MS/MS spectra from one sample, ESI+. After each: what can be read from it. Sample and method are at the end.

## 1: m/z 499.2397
add_peak(367.146, 5)
add_peak(387.115, 18) C24H20O3P+
add_peak(443.178, 73) C28H28O3P+ loss of C4H8
add_peak(444.181, 8)
add_peak(499.240, 100) precursor
Interpretation: Best ion formula, uncertain: C32H36O3P+. Confidence 0.73. tR 46.8 min.

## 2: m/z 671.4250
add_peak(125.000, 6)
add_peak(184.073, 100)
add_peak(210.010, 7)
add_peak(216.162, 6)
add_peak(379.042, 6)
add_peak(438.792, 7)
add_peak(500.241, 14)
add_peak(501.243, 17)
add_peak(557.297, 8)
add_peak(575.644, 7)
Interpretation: Ranked ion formulas (unconfirmed): C36H60N2NaO8+ (score 0.08, explains 64%). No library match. tR 46.5 min.

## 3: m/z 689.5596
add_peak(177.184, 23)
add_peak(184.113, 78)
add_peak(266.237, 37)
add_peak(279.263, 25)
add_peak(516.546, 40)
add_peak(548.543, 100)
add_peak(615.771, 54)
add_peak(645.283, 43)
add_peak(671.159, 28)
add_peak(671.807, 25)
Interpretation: Probably PE-Cer 36:1;O2, C38H77N2O6P, as [M+H]+. tR 47.0 min.

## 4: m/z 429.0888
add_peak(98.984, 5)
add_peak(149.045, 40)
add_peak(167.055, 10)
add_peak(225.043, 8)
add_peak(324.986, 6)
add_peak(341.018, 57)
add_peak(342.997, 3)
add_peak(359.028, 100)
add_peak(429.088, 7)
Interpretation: Reads as siloxane background ion. Confidence 0.95. tR 47.4 min.

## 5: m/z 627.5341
add_peak(91.054, 26) C7H7+
add_peak(93.070, 15) C7H9+
add_peak(95.086, 42) C7H11+
add_peak(105.070, 20) C8H9+
add_peak(109.101, 23) C8H13+
add_peak(119.086, 29) C9H11+
add_peak(133.101, 22) C10H13+
add_peak(203.179, 20) C15H23+
add_peak(341.305, 100) C21H41O3+
add_peak(627.533, 37) precursor
Interpretation: Best ion formula, uncertain: C41H71O4+. tR 46.7 min.

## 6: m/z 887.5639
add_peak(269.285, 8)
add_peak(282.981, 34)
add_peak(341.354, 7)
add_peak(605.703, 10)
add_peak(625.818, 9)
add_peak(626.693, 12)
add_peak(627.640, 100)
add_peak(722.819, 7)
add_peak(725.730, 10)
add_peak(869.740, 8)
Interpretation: Best ion formula, uncertain: C47H84O13P+. A better scan would help confirm this. tR 47.3 min.

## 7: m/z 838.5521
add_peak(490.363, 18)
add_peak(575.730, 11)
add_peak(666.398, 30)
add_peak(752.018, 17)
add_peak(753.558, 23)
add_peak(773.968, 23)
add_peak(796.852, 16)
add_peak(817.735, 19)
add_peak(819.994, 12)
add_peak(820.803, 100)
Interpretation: Best ion formula, uncertain: C46H79NO10P+. The selected precursor is its M+2 isotope peak. tR 47.3 min.

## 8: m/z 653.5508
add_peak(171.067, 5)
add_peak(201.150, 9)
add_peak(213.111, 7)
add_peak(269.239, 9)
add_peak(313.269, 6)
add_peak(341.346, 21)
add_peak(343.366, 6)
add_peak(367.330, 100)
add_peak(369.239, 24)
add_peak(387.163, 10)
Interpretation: The ion is C43H73O4+. A better scan would help confirm this. Much of the strong signal is not assigned to this ion. tR 46.8 min.

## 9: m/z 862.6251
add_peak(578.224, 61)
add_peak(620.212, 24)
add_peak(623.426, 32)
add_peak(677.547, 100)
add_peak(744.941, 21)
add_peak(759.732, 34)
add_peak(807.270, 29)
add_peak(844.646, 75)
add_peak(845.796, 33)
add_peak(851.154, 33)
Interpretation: Best ion formula, uncertain: C46H88NO13+. Another ion of the same compound would help confirm this. Much of the strong signal is not assigned to this ion. tR 47.2 min.

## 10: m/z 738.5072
add_peak(95.086, 17) C7H11+
add_peak(119.086, 14) C9H11+
add_peak(121.101, 16) C9H13+
add_peak(135.117, 13) C10H15+
add_peak(184.073, 74) C5H15NO4P+
add_peak(203.179, 18) C15H23+
add_peak(237.221, 14) C16H29O+
add_peak(311.258, 94) C19H35O3+
add_peak(597.487, 80) C39H65O4+
add_peak(640.443, 100)
Interpretation: The ion is C41H73NO8P+. Class: Glycerophospholipids. Confidence 1.00. tR 47.3 min.

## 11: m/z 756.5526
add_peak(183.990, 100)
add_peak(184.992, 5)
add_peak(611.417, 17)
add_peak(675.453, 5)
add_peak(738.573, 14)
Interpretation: Best ion formula, uncertain: C42H79NO8P+. A better scan would help confirm this. Much of the strong signal is not assigned to this ion. tR 46.8 min.

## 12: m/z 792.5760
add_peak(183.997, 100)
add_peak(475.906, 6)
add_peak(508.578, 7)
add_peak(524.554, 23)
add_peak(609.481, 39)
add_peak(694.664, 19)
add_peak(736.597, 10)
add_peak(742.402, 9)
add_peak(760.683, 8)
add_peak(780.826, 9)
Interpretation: Best ion formula, uncertain: C42H83NO10P+. Much of the strong signal is not assigned to this ion. tR 46.9 min.

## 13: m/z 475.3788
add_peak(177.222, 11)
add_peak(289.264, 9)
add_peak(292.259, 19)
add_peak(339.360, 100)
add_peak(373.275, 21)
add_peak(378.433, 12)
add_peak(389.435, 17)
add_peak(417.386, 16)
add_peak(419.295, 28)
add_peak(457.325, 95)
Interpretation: Best ion formula, uncertain: C30H51O4+. A better scan would help confirm this. tR 47.0 min.

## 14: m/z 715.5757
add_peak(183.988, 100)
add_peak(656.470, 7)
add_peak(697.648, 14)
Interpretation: Ranked ion formulas (unconfirmed): C40H80N2O6P+ (score 0.15, explains 58%). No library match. tR 47.1 min.

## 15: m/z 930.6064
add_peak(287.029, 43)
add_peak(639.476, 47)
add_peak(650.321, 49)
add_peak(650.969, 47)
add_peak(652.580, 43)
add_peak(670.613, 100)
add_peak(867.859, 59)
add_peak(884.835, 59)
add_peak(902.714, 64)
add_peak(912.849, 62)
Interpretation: Best ion formula, uncertain: C49H89NO13P+. tR 46.8 min.

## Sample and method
Sample origin: Homo sapiens
Mass spectrometer: LTQ Orbitrap Velos
Preparation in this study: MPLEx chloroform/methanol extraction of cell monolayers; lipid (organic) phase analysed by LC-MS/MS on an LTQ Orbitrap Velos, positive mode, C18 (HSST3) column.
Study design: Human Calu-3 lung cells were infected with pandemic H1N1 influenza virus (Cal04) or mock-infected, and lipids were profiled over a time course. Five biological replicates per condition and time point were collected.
Sample metadata: treatment: mock infection; method: lipidomics LC-MS/MS, positive mode, C18 column, LTQ Orbitrap Velos; extract: MPLEx chloroform/methanol, organic phase (lipids); time: 12 h; strain: Calu-3; material: cultured lung cells, lipid extract
Dataset: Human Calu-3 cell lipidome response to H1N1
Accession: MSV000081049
